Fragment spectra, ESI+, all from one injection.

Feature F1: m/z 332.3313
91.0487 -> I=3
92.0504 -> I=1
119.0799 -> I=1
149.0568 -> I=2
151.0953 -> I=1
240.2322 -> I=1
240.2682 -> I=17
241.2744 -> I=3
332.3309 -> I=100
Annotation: Likely Benzyl-dimethyl-tetradecylammonium, CCCCCCCCCCCCCC[N+](C)(C)Cc1ccccc1 or a close isomer (C23H42N, [M]+). Likely class: Benzene and substituted derivatives. Confidence 0.88. RT 5.1 min.
Candidates for C23H42N [M]+, with the chance of each: Benzyl-dimethyl-tetradecylammonium, CCCCCCCCCCCCCC[N+](C)(C)Cc1ccccc1, p=0.88; other, p=0.12
Peak assignments: 240.2682: C16H34N+; 332.3309: C23H42N+ precursor

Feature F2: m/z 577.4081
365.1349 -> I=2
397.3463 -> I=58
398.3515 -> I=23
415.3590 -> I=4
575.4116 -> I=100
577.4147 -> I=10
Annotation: Tentative composition C34H57O7+. A better scan would help confirm this. RT 5.1 min.

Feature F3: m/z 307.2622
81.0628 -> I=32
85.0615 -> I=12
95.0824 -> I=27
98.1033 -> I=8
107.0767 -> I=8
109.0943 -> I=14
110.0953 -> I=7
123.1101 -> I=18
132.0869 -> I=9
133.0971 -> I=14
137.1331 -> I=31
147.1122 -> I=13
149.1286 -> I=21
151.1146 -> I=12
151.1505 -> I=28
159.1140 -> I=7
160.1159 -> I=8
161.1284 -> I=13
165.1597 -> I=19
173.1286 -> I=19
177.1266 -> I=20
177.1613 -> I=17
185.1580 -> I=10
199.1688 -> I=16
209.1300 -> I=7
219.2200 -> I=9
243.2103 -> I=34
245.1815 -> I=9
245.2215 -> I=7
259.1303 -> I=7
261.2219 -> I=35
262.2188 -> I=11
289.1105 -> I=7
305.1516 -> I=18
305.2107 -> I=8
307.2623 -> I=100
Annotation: Likely the lipid FA 18:3 ethyl ester (C20H34O2, [M+H]+). Some main peaks are unassigned, so the spectrum may be mixed. RT 5.1 min.

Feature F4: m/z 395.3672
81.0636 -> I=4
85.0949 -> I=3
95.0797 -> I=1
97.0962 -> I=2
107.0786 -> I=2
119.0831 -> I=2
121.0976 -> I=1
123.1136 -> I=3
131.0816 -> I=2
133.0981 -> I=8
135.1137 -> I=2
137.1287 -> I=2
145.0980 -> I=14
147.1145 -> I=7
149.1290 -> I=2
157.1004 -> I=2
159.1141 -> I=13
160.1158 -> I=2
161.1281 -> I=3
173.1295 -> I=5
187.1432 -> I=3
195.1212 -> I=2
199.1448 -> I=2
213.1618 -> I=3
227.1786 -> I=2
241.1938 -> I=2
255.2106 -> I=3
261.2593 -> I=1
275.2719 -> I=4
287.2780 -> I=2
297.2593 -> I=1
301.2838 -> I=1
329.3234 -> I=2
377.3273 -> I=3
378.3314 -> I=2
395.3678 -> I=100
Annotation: Tentative composition C29H47+. A better scan would help confirm this. RT 5.1 min.

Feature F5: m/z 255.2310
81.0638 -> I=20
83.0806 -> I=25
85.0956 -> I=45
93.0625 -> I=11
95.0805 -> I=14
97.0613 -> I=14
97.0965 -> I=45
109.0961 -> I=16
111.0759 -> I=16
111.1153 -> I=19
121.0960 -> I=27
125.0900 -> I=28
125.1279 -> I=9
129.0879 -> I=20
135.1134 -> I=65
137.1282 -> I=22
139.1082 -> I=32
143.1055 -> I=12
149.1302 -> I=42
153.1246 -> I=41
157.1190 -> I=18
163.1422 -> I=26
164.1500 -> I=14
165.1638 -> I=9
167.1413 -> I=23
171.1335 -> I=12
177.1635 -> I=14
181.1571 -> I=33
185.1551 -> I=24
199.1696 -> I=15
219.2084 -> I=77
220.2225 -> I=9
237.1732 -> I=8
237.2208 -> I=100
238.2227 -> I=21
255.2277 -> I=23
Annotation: Composition C16H31O2+; not identified further. Some main peaks are unassigned, so the spectrum may be mixed. RT 5.2 min.

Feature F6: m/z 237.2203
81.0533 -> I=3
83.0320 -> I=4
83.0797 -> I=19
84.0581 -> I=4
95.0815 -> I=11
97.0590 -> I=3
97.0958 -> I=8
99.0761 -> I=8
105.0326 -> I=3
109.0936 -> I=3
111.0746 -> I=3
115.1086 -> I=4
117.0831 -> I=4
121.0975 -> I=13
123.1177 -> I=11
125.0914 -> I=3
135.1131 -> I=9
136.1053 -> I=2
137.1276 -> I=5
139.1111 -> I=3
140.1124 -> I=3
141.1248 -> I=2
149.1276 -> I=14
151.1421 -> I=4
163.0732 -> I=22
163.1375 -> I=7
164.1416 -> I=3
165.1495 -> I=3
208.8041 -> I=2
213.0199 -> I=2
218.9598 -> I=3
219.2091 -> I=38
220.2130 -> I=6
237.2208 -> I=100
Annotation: Tentative composition C16H29O+. RT 5.2 min.

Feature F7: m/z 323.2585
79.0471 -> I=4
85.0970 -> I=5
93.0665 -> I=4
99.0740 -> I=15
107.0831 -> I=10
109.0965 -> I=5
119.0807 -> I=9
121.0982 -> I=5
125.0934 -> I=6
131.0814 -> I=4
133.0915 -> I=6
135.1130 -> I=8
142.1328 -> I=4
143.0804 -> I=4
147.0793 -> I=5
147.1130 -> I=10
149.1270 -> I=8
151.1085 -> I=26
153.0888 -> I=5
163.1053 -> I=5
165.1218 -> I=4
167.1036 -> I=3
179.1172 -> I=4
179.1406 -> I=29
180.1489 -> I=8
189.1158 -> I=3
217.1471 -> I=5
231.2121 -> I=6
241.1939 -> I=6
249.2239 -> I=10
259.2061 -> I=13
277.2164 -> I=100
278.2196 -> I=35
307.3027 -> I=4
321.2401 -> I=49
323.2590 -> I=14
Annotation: Likely formula C20H34O3 ([M+H]+, ion C20H35O3+). Confidence 0.72. RT 5.2 min.
Peak assignments: 147.0793: C10H11O+; 153.0888: C9H13O2+; 179.1406: C12H19O+; 231.2121: C17H27+; 241.1939: C18H25+; 259.2061: C18H27O+; 277.2164: C18H29O2+; 323.2590: C20H35O3+ precursor

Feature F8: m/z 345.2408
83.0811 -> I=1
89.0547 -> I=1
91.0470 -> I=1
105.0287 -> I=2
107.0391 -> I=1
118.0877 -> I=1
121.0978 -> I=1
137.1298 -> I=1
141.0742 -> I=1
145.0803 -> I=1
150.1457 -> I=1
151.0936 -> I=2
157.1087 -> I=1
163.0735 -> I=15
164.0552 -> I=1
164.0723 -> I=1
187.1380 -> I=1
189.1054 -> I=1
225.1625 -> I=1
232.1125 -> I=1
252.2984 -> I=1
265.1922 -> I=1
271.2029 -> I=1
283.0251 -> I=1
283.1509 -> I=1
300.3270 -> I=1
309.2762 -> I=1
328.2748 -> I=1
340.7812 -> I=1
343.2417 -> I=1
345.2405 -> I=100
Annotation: Tentative composition C20H34NaO3+. This ion alone may not settle the call. Confidence 0.76. RT 5.2 min.

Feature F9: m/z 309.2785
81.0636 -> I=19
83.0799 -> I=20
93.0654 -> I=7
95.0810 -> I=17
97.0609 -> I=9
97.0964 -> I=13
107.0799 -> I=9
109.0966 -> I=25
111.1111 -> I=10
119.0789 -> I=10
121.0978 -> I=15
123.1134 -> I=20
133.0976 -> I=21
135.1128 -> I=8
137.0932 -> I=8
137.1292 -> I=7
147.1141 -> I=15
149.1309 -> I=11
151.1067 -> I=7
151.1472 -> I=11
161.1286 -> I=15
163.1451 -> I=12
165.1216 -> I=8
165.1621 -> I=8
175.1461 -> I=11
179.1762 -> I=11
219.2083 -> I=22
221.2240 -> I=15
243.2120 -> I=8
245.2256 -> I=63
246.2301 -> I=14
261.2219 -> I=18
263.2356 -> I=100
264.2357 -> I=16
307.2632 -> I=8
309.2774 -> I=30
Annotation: Composition C20H37O2+; not identified further. A better scan would help confirm this. RT 5.3 min.

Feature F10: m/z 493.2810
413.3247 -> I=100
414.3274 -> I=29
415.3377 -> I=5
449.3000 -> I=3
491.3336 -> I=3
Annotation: Tentatively CCCCCCCCCCCCCCOCCOCCOCCOCCOS(=O)(=O)O or a related isomer (C22H46O8S, [M+Na]+). Confidence 0.50. RT 5.3 min.
Candidates for C22H46O8S [M+Na]+, with the chance of each: CCCCCCCCCCCCCCOCCOCCOCCOCCOS(=O)(=O)O, p=0.50; other, p=0.50
Peak assignments: 413.3247: C22H46NaO5+

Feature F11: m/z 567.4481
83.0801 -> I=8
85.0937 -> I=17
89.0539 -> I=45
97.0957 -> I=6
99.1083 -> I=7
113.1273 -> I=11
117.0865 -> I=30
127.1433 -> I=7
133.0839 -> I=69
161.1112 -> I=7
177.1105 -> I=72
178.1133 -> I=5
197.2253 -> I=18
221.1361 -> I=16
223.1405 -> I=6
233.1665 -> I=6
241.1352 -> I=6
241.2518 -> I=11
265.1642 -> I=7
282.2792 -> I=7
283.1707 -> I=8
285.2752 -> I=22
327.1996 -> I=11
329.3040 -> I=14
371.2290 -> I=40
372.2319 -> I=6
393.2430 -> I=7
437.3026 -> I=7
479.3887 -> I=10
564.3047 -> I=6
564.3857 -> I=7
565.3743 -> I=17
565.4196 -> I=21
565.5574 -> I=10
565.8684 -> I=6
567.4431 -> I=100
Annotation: Tentative composition C30H63O9+. Confidence 0.69. RT 5.3 min.
Candidates for C30H62O9 [M+H]+, with the chance of each: CCCCCCCCCCCCCCOCCOCCOCCOCCOCCOCCOCCOCCO, p=0.43; CC(C)(C)OCCCCCCCCCCCCOCCOCCOCCOCCOCCOCCOCCO, p=0.08; other, p=0.49
Peak assignments: 133.0839: C6H13O3+; 177.1105: C8H17O4+; 197.2253: C14H29+; 221.1361: C10H21O5+; 241.2518: C16H33O+; 265.1642: C12H25O6+; 285.2752: C18H37O2+; 327.1996: C14H31O8+; 329.3040: C20H41O3+; 371.2290: C16H35O9+; 479.3887: C26H55O7+; 567.4431: C30H63O9+ precursor

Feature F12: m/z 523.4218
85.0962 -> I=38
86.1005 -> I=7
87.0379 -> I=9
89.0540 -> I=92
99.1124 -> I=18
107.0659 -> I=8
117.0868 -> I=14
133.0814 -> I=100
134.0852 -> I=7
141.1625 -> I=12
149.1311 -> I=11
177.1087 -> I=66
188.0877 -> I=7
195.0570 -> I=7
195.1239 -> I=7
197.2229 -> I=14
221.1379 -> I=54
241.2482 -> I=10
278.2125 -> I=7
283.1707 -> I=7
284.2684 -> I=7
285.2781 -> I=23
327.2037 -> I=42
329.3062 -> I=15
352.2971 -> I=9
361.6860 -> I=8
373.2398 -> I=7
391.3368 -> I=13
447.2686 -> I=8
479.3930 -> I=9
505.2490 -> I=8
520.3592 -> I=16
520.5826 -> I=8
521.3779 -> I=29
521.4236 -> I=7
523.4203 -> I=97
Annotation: Tentative composition C28H59O8+. Some main peaks are unassigned, so the spectrum may be mixed. RT 5.3 min.

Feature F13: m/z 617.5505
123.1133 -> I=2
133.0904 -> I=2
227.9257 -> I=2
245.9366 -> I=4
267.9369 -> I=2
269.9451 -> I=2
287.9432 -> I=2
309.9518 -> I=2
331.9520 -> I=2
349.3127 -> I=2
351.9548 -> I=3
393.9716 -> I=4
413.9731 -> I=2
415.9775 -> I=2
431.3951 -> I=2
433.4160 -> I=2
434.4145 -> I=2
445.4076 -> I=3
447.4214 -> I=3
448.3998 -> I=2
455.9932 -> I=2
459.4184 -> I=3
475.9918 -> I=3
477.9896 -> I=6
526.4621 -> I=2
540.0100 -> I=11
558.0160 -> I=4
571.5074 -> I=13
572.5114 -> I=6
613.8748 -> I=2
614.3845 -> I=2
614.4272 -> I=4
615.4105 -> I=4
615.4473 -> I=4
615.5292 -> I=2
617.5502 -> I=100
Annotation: Composition C40H73O4+; not identified further. A better scan would help confirm this. RT 5.3 min.

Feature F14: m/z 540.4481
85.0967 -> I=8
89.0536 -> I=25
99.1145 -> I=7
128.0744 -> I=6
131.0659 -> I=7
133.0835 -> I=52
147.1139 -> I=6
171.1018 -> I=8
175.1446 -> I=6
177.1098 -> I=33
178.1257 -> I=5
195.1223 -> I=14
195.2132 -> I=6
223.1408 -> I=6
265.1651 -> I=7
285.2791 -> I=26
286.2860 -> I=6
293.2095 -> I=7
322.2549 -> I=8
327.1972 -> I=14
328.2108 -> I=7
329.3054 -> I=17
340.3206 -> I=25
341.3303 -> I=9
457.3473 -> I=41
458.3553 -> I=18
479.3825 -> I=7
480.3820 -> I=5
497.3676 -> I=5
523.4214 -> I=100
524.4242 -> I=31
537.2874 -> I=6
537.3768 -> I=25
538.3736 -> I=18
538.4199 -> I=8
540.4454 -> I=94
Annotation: Tentative composition C28H62NO8+. This ion alone may not settle the call. RT 5.3 min.

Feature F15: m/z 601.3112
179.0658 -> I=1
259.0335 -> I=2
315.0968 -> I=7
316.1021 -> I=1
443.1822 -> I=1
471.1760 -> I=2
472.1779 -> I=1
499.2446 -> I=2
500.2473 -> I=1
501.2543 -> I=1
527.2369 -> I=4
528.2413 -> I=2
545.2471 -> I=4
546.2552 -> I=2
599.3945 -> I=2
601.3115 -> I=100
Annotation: Likely formula C28H51O10P ([M+Na]+, ion C28H51NaO10P+). Confidence 0.83. RT 5.3 min.
Peak assignments: 179.0658: C8H12NaO3+; 471.1760: C20H33NaO9P+; 527.2369: C24H41NaO9P+; 545.2471: C24H43NaO10P+; 601.3115: C28H51NaO10P+ precursor

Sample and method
Sample origin: Homo sapiens
Mass spectrometer: maXis
Study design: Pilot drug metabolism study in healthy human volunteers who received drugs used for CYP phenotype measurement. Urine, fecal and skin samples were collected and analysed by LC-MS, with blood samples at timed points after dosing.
Material: skin
Clinical group: healthy
Data set: DrugMetabolism
Repository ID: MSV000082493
